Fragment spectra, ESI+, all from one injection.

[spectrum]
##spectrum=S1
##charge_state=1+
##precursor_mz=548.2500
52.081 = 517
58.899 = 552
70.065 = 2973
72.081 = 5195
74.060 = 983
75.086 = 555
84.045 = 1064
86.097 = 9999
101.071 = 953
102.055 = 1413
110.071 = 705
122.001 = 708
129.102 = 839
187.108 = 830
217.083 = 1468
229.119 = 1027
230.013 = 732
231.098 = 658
Low-mass fragments fit 110.071 C5H8N3+, 102.055 C4H8NO2+, 101.071 C4H9N2O+, 86.097 C5H12N+, 84.045 C4H6NO+, 74.060 C3H8NO+, 72.081 C4H10N+, 70.065 C4H8N+. Commonly read as 86.097 (leucine or isoleucine immonium), 70.065 (proline immonium), though other structures fit. tR 1.2 min.

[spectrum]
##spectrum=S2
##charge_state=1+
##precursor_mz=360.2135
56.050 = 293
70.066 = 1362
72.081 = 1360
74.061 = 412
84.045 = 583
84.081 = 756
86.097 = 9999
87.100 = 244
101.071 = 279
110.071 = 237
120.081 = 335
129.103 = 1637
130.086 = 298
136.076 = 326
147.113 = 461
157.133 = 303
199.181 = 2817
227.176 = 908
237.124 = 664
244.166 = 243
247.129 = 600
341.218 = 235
Likely formula C16H29N3O6 ([M+H]+, ion C16H30N3O6+). (p = 0.97). tR 1.2 min.
Possible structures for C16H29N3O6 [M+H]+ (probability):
  Ile-Ile-Asp, CCC(C)C(N)C(=O)NC(C(=O)NC(CC(=O)O)C(=O)O)C(C)CC, p=0.11
  Ile-Leu-Asp, CCC(C)C(N)C(=O)NC(CC(C)C)C(=O)NC(CC(=O)O)C(=O)O, p=0.09
  Leu-Ile-Asp, CCC(C)C(NC(=O)C(N)CC(C)C)C(=O)NC(CC(=O)O)C(=O)O, p=0.08
  Leu-Leu-Asp, CC(C)CC(N)C(=O)NC(CC(C)C)C(=O)NC(CC(=O)O)C(=O)O, p=0.06
  something else, p=0.66
Peak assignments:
  247.129: C10H19N2O5+
  227.176: C12H23N2O2+
  199.181: C11H23N2O+
  147.113: C6H15N2O2+
  129.103: C6H13N2O+
  86.097: C5H12N+
  84.081: C5H10N+
  84.045: C4H6NO+
  74.061: C3H8NO+
  72.081: C4H10N+
  70.066: C4H8N+

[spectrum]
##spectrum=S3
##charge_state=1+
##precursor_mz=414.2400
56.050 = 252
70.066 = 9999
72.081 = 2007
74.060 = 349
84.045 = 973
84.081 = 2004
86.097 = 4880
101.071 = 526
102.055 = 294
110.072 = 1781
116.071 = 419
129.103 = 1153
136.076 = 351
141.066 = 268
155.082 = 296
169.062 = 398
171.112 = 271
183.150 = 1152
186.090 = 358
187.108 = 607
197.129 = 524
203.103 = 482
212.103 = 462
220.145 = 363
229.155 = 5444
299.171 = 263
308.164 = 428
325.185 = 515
Ranked ion formulas (unconfirmed): C23H32N3O4+ (94% of fragment height). Low-mass fragments fit 129.103 C6H13N2O+, 110.072 C5H8N3+, 101.071 C4H9N2O+, 86.097 C5H12N+, 84.081 C5H10N+, 84.045 C4H6NO+, 72.081 C4H10N+, 70.066 C4H8N+. Commonly read as 110.072 (histidine immonium), 86.097 (leucine or isoleucine immonium), 84.081 (lysine or pipecolate immonium), though other structures fit. tR 1.2 min.

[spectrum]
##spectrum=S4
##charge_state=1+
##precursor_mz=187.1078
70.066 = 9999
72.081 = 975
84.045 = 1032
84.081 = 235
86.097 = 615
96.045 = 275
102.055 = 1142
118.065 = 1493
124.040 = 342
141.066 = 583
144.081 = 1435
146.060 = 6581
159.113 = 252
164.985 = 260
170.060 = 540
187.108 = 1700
Tentatively H-pro-ala-oh, CC(NC(=O)C1CCCN1)C(=O)O or a related isomer (C8H14N2O3, [M+H]+). (p = 0.62). tR 1.2 min.
Possible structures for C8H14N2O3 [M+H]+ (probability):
  H-pro-ala-oh, CC(NC(=O)C1CCCN1)C(=O)O, p=0.62
  something else, p=0.38
Peak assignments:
  187.108: precursor
  141.066: C6H9N2O2+ loss of C2H6O
  102.055: C4H8NO2+ loss of C4H7NO
  86.097: C5H12N+
  84.045: C4H6NO+
  72.081: C4H10N+
  70.066: C4H8N+

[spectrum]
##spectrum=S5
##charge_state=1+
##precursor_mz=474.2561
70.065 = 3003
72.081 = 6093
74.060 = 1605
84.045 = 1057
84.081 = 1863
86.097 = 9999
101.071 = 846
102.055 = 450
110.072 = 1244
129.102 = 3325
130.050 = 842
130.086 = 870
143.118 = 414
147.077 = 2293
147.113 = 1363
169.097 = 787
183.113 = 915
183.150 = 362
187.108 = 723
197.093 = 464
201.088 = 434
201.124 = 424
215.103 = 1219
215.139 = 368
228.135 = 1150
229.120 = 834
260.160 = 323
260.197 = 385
Ion formula probably C20H36N5O8+. (p = 0.77). tR 1.2 min.
Peak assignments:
  228.135: C10H18N3O3+
  215.103: C9H15N2O4+
  201.124: C9H17N2O3+
  201.088: C8H13N2O4+
  197.093: C9H13N2O3+
  187.108: C8H15N2O3+
  183.113: C9H15N2O2+
  169.097: C8H13N2O2+
  147.113: C6H15N2O2+
  147.077: C5H11N2O3+
  143.118: C7H15N2O+
  130.086: C6H12NO2+
  130.050: C5H8NO3+
  129.102: C6H13N2O+
  110.072: C5H8N3+
  102.055: C4H8NO2+
  101.071: C4H9N2O+
  86.097: C5H12N+
  84.081: C5H10N+
  84.045: C4H6NO+
  74.060: C3H8NO+
  72.081: C4H10N+
  70.065: C4H8N+

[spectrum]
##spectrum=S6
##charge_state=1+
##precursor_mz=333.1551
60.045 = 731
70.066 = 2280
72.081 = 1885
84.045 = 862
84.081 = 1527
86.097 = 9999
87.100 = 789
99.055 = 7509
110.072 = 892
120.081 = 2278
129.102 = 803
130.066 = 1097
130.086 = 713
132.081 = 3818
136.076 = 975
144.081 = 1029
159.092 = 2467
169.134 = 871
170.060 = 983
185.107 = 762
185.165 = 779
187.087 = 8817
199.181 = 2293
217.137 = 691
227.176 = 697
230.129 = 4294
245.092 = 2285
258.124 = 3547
Likely CC(N)C(=O)NC(Cc1c[nH]c2ccccc12)C(=O)NCC(=O)O or a close isomer (C16H20N4O4, [M+H]+). (p = 0.74). tR 1.2 min.
Possible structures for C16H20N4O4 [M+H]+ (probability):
  CC(N)C(=O)NC(Cc1c[nH]c2ccccc12)C(=O)NCC(=O)O, p=0.74
  something else, p=0.26
Peak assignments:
  258.124: C14H16N3O2+ loss of C2H5NO2
  245.092: C13H13N2O3+ loss of C3H8N2O
  230.129: C13H16N3O+
  187.087: C11H11N2O+
  185.107: C12H13N2+
  170.060: C11H8NO+
  169.134: C9H17N2O+
  159.092: C10H11N2+
  144.081: C10H10N+
  136.076: C8H10NO+
  132.081: C9H10N+
  130.086: C6H12NO2+
  130.066: C9H8N+
  129.102: C6H13N2O+
  120.081: C8H10N+
  110.072: C5H8N3+
  99.055: C4H7N2O+
  86.097: C5H12N+
  84.081: C5H10N+
  84.045: C4H6NO+
  72.081: C4H10N+
  70.066: C4H8N+
  60.045: C2H6NO+

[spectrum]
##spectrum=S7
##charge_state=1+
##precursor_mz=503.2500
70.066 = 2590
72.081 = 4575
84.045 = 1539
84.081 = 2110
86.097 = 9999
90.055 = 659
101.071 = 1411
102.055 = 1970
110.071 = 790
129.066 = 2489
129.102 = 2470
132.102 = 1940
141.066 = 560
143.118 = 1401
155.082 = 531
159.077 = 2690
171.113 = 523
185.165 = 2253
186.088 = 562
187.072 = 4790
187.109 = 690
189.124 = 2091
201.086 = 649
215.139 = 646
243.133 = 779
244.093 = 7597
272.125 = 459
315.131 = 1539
Ranked ion formulas (unconfirmed): C25H35N4O7+ (100% of fragment height). Low-mass fragments fit 159.077 C6H11N2O3+, 155.082 C7H11N2O2+, 143.118 C7H15N2O+, 141.066 C6H9N2O2+, 132.102 C6H14NO2+, 129.102 C6H13N2O+, 129.066 C5H9N2O2+, 110.071 C5H8N3+, 102.055 C4H8NO2+, 101.071 C4H9N2O+, 90.055 C3H8NO2+, 86.097 C5H12N+, 84.081 C5H10N+, 84.045 C4H6NO+, 72.081 C4H10N+, 70.066 C4H8N+. Commonly read as 86.097 (leucine or isoleucine immonium), 84.081 (lysine or pipecolate immonium), 84.045 (glutamate or glutamine fragment), though other structures fit. tR 1.2 min.

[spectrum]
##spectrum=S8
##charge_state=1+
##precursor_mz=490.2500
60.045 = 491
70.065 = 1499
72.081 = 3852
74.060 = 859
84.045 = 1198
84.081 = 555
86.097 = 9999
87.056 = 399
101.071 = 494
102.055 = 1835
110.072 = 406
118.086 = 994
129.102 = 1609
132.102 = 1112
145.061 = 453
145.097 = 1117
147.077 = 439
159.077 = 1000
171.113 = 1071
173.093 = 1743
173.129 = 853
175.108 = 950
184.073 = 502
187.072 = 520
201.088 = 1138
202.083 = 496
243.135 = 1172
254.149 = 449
Ion formula probably C20H36N5O9+. Another ion of the same compound would help confirm this. (p = 0.67). tR 1.2 min.
Peak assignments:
  243.135: C11H19N2O4+
  202.083: C7H12N3O4+
  201.088: C8H13N2O4+
  187.072: C7H11N2O4+
  184.073: C7H10N3O3+
  175.108: C7H15N2O3+
  173.129: C8H17N2O2+
  173.093: C7H13N2O3+
  171.113: C8H15N2O2+
  159.077: C6H11N2O3+
  147.077: C5H11N2O3+
  145.097: C6H13N2O2+
  145.061: C5H9N2O3+
  132.102: C6H14NO2+
  129.102: C6H13N2O+
  118.086: C5H12NO2+
  110.072: C5H8N3+
  102.055: C4H8NO2+
  101.071: C4H9N2O+
  86.097: C5H12N+
  84.081: C5H10N+
  84.045: C4H6NO+
  74.060: C3H8NO+
  72.081: C4H10N+
  70.065: C4H8N+
  60.045: C2H6NO+

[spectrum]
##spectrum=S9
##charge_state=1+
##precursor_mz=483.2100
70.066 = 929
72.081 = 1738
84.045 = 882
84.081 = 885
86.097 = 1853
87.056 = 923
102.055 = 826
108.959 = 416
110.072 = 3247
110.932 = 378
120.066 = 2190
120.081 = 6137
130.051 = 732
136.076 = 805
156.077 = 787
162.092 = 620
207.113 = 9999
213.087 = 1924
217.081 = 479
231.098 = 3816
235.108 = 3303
Ion formula probably C21H31N4O9+. (p = 0.90). tR 1.2 min.
Peak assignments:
  235.108: C12H15N2O3+
  231.098: C9H15N2O5+
  213.087: C9H13N2O4+
  207.113: C11H15N2O2+
  162.092: C10H12NO+
  156.077: C6H10N3O2+
  136.076: C8H10NO+
  130.051: C5H8NO3+
  120.081: C8H10N+
  120.066: C4H10NO3+
  110.072: C5H8N3+
  102.055: C4H8NO2+
  87.056: C3H7N2O+
  86.097: C5H12N+
  84.081: C5H10N+
  84.045: C4H6NO+
  72.081: C4H10N+
  70.066: C4H8N+

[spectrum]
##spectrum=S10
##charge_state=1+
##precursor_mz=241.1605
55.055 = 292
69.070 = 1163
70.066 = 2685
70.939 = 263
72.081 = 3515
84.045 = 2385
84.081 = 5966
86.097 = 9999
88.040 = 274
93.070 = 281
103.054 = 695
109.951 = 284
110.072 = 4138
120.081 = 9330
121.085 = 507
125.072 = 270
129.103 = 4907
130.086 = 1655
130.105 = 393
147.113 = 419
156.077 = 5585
Low-mass fragments fit 103.054 C8H7+, 69.070 C5H9+. tR 1.3 min.

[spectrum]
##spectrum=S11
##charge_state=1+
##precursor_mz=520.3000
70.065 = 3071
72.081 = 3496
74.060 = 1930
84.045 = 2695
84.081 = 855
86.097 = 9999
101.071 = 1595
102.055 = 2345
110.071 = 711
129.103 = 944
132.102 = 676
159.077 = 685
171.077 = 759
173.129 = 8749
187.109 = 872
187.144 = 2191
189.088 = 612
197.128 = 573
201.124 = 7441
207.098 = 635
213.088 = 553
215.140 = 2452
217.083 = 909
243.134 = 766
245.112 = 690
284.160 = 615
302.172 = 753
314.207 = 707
Likely formula C22H41N5O9 ([M+H]+, ion C22H42N5O9+). (p = 0.81). tR 1.3 min.
Peak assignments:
  314.207: C15H28N3O4+
  302.172: C13H24N3O5+
  284.160: C13H22N3O4+
  243.134: C11H19N2O4+
  217.083: C8H13N2O5+
  215.140: C10H19N2O3+
  213.088: C9H13N2O4+
  207.098: C7H15N2O5+
  201.124: C9H17N2O3+
  189.088: C7H13N2O4+
  187.144: C9H19N2O2+
  187.109: C8H15N2O3+
  173.129: C8H17N2O2+
  171.077: C7H11N2O3+
  159.077: C6H11N2O3+
  132.102: C6H14NO2+
  129.103: C6H13N2O+
  110.071: C5H8N3+
  102.055: C4H8NO2+
  101.071: C4H9N2O+
  86.097: C5H12N+
  84.081: C5H10N+
  84.045: C4H6NO+
  74.060: C3H8NO+
  72.081: C4H10N+
  70.065: C4H8N+

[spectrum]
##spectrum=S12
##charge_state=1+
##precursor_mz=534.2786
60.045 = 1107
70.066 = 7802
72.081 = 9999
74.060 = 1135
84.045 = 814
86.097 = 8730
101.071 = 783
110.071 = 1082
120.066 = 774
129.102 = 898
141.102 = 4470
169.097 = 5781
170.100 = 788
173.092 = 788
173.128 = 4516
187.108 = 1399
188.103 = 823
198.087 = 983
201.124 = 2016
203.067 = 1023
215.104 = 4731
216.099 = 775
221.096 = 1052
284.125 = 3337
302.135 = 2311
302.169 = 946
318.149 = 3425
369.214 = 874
Low-mass fragments fit 173.092 C7H13N2O3+, 169.097 C8H13N2O2+, 141.102 C7H13N2O+, 129.102 C6H13N2O+, 120.066 C4H10NO3+, 110.071 C5H8N3+, 101.071 C4H9N2O+, 86.097 C5H12N+, 84.045 C4H6NO+, 74.060 C3H8NO+, 72.081 C4H10N+, 70.066 C4H8N+, 60.045 C2H6NO+. Commonly read as 86.097 (leucine or isoleucine immonium), 70.066 (proline immonium), though other structures fit. tR 1.3 min.

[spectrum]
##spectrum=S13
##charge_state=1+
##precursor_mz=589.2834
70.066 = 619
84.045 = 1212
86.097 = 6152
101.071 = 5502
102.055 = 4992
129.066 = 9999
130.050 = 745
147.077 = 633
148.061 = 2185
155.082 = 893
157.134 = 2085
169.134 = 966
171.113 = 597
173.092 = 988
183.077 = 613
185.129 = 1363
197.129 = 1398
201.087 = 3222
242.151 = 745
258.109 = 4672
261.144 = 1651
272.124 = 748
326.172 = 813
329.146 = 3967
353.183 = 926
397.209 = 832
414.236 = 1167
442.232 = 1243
Likely formula C24H40N6O11 ([M+H]+, ion C24H41N6O11+). (p = 0.90). tR 1.3 min.
Peak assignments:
  414.236: C18H32N5O6+
  353.183: C16H25N4O5+
  329.146: C13H21N4O6+
  326.172: C15H24N3O5+
  272.124: C11H18N3O5+
  261.144: C11H21N2O5+
  258.109: C10H16N3O5+
  201.087: C8H13N2O4+
  197.129: C10H17N2O2+
  185.129: C9H17N2O2+
  183.077: C8H11N2O3+
  173.092: C7H13N2O3+
  171.113: C8H15N2O2+
  169.134: C9H17N2O+
  157.134: C8H17N2O+
  155.082: C7H11N2O2+
  148.061: C5H10NO4+
  147.077: C5H11N2O3+
  130.050: C5H8NO3+
  129.066: C5H9N2O2+
  102.055: C4H8NO2+
  101.071: C4H9N2O+
  86.097: C5H12N+
  84.045: C4H6NO+
  70.066: C4H8N+

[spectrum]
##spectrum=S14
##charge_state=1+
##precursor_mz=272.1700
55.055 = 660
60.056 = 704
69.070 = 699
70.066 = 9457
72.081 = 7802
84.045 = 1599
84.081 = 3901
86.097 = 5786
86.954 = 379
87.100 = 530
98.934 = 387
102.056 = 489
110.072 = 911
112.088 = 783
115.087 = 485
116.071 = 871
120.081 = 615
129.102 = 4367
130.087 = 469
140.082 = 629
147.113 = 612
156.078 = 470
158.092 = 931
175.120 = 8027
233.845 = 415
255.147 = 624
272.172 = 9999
Low-mass fragments fit 158.092 C6H12N3O2+, 147.113 C6H15N2O2+, 140.082 C6H10N3O+, 129.102 C6H13N2O+, 116.071 C5H10NO2+, 115.087 C5H11N2O+, 110.072 C5H8N3+, 102.056 C4H8NO2+, 86.097 C5H12N+, 84.081 C5H10N+, 84.045 C4H6NO+, 72.081 C4H10N+, 70.066 C4H8N+, 69.070 C5H9+, 55.055 C4H7+. Commonly read as 86.097 (leucine or isoleucine immonium), 84.081 (lysine or pipecolate immonium), 84.045 (glutamate or glutamine fragment), though other structures fit. tR 1.3 min.

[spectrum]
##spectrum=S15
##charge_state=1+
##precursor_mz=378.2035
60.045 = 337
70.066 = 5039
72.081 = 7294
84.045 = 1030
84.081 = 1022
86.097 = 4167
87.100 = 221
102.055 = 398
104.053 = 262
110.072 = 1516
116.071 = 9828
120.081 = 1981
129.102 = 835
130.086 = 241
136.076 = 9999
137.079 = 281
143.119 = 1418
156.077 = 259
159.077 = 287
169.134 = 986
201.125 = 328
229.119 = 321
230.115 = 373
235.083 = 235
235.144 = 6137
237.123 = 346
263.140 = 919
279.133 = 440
Tentatively Tyr-Val-Pro, CC(C)C(NC(=O)C(N)Cc1ccc(O)cc1)C(=O)N1CCCC1C(=O)O or a related isomer (C19H27N3O5, [M+H]+). Class: Carboxylic acids and derivatives. (p = 0.52). tR 1.3 min.
Possible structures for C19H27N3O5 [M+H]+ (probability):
  Val-Tyr-Pro, CC(C)C(N)C(=O)NC(Cc1ccc(O)cc1)C(=O)N1CCCC1C(=O)O, p=0.27
  Tyr-Val-Pro, CC(C)C(NC(=O)C(N)Cc1ccc(O)cc1)C(=O)N1CCCC1C(=O)O, p=0.20
  something else, p=0.53
Peak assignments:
  279.133: C14H19N2O4+ loss of C5H9NO
  263.140: C14H19N2O3+
  235.144: C13H19N2O2+
  169.134: C9H17N2O+
  143.119: C7H15N2O+
  136.076: C8H10NO+
  129.102: C6H13N2O+
  120.081: C8H10N+
  116.071: C5H10NO2+
  110.072: C5H8N3+
  86.097: C5H12N+
  84.081: C5H10N+
  84.045: C4H6NO+
  72.081: C4H10N+
  70.066: C4H8N+

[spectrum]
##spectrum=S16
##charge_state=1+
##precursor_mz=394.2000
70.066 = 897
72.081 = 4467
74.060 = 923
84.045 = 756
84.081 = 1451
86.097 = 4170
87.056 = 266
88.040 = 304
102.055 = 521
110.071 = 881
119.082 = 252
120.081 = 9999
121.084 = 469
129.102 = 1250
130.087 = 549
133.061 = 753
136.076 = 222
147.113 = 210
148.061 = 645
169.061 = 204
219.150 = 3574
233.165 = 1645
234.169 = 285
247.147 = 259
Ranked ion formulas (unconfirmed): C16H32N3O6S+ (98% of fragment height). Low-mass fragments fit 130.087 C6H12NO2+, 129.102 C6H13N2O+, 120.081 C8H10N+, 110.071 C5H8N3+, 102.055 C4H8NO2+, 86.097 C5H12N+, 84.081 C5H10N+, 84.045 C4H6NO+, 74.060 C3H8NO+, 72.081 C4H10N+, 70.066 C4H8N+. Commonly read as 120.081 (phenylalanine immonium), 86.097 (leucine or isoleucine immonium), though other structures fit. tR 1.3 min.

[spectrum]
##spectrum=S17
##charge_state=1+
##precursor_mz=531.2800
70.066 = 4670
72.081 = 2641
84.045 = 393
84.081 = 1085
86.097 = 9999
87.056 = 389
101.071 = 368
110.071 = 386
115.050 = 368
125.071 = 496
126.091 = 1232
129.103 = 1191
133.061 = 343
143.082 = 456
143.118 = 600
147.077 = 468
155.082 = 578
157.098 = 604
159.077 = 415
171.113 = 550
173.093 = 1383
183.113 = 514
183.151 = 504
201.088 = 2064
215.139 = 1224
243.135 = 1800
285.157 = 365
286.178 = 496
Low-mass fragments fit 171.113 C8H15N2O2+, 157.098 C7H13N2O2+, 155.082 C7H11N2O2+, 143.118 C7H15N2O+, 129.103 C6H13N2O+, 126.091 C7H12NO+, 86.097 C5H12N+, 84.081 C5H10N+, 72.081 C4H10N+, 70.066 C4H8N+. Commonly read as 86.097 (leucine or isoleucine immonium), 70.066 (proline immonium), though other structures fit. tR 1.4 min.

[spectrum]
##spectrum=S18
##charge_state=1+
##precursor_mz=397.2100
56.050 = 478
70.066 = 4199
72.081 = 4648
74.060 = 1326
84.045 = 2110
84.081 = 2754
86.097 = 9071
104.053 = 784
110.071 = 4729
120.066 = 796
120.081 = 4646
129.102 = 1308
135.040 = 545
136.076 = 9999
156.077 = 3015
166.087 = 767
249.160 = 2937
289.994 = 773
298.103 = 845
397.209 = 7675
Ion formula probably C18H29N4O6+. Another ion of the same compound would help confirm this. (p = 0.64). tR 1.4 min.
Peak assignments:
  397.209: precursor
  298.103: C12H16N3O6+ loss of C6H13N
  249.160: C14H21N2O2+
  166.087: C9H12NO2+
  156.077: C6H10N3O2+
  136.076: C8H10NO+
  135.040: C3H7N2O4+
  129.102: C6H13N2O+
  120.081: C8H10N+
  120.066: C4H10NO3+
  110.071: C5H8N3+
  86.097: C5H12N+
  84.081: C5H10N+
  84.045: C4H6NO+
  74.060: C3H8NO+
  72.081: C4H10N+
  70.066: C4H8N+
  56.050: C3H6N+

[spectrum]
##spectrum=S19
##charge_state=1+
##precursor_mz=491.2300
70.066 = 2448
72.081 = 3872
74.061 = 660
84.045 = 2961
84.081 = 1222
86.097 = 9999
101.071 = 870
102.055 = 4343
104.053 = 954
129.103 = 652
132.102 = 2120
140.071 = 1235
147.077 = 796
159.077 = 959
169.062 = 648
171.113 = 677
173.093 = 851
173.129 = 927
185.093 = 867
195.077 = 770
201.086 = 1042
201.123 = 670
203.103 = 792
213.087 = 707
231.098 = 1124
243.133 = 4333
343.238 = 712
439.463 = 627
Ion formula probably C19H35N6O7S+. This spectrum alone may not be enough to confirm it. (p = 0.56). tR 1.4 min.
Possible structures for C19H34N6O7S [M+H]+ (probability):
  CSCCC(NC(=O)CNC(=O)C(N)C(C)C)C(=O)NCC(=O)NC(CCC(N)=O)C(=O)O, p=0.07
  CSCCC(NC(=O)C(NC(=O)CN)C(C)C)C(=O)NCC(=O)NC(CCC(N)=O)C(=O)O (in silico), p=0.04
  something else, p=0.89
Peak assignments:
  243.133: C9H17N5O3+•
  231.098: C9H15N2O5+
  213.087: C9H13N2O4+
  203.103: C8H15N2O4+
  201.123: C9H17N2O3+
  201.086: C6H11N5O3+•
  195.077: C9H11N2O3+
  185.093: C8H13N2O3+
  173.129: C8H17N2O2+
  173.093: C7H13N2O3+
  171.113: C8H15N2O2+
  169.062: C7H9N2O3+
  159.077: C6H11N2O3+
  147.077: C5H11N2O3+
  140.071: C7H10NO2+
  132.102: C6H14NO2+
  129.103: C6H13N2O+
  104.053: C4H10NS+
  102.055: C4H8NO2+
  101.071: C4H9N2O+
  86.097: C5H12N+
  84.081: C5H10N+
  84.045: C4H6NO+
  74.061: C3H8NO+
  72.081: C4H10N+
  70.066: C4H8N+

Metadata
Species: Mus musculus
Mass spectrometer: Q Exactive
Study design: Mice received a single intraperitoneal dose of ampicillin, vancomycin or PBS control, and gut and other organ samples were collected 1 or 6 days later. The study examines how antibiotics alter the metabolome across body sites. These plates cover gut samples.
Extract: methanol-water (1:1)
Method: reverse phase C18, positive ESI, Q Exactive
Material: colon
Project: ABX 3D Mouse Plates 1-16
